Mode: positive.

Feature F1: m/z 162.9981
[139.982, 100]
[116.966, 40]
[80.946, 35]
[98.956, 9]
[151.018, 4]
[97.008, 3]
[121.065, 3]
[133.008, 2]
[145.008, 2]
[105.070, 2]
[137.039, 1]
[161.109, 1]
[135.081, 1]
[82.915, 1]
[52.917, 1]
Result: Reads as inorganic or metal-containing ion. Confidence 0.80. Observed at 1.6 min.

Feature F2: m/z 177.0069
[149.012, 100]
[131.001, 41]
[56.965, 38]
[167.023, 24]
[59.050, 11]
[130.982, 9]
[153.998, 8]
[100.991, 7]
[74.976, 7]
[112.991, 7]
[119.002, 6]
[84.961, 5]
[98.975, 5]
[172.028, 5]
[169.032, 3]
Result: Likely calcium adduct ion: CaC4H9O5+. Confidence 0.97. Observed at 1.2 min.

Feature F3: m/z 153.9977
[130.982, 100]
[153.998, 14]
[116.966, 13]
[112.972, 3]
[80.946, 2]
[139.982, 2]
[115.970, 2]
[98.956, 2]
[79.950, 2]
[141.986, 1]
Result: Reads as inorganic or metal-containing ion. Confidence 0.80. Observed at 1.4 min.

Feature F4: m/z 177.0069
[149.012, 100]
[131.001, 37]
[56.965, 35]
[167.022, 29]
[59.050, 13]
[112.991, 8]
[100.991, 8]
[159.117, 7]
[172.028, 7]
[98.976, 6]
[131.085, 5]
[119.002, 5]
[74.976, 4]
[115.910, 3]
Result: Likely calcium adduct ion: CaC4H9O5+. Confidence 0.97. Observed at 1.7 min.

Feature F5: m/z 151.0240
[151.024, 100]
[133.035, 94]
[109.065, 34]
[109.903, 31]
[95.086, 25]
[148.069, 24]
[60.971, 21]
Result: Reads as inorganic or metal-containing ion. This scan alone may not settle the call. Confidence 0.71. Observed at 1.7 min.

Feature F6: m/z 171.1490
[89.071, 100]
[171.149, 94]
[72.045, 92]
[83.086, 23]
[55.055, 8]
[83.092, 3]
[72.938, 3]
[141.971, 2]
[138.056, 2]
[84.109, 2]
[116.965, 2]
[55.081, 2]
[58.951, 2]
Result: Likely formula C9H18N2O ([M+H]+, ion C9H19N2O+). Confidence 0.90. Observed at 1.4 min.
Ranked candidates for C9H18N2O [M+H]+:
3-Cyclohexyl-1,1-dimethylurea, CN(C)C(=O)NC1CCCCC1 (28%)
not listed (72%)
Peak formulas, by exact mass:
55.055 C4H7+
72.045 C3H6NO+ (C6H13N lost)
83.086 C6H11+ (C3H8N2O lost)
89.071 C3H9N2O+ (C6H10 lost)
171.149 C9H19N2O+ precursor

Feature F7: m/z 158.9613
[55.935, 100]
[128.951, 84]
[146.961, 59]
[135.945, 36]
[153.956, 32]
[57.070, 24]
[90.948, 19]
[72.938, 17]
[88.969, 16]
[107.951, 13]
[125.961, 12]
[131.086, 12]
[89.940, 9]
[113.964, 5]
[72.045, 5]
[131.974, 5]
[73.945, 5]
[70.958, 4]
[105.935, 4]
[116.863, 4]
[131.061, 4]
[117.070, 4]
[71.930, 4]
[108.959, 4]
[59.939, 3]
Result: Reads as inorganic or metal-containing ion. Confidence 0.80. Observed at 1.4 min.

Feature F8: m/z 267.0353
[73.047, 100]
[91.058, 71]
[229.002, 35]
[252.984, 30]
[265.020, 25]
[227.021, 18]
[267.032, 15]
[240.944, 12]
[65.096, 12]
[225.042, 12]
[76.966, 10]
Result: Reads as siloxane background ion. This scan alone may not settle the call. Confidence 0.93. Observed at 1.2 min.

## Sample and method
MS platform: Q Exactive HF
Run type: blank
Dataset: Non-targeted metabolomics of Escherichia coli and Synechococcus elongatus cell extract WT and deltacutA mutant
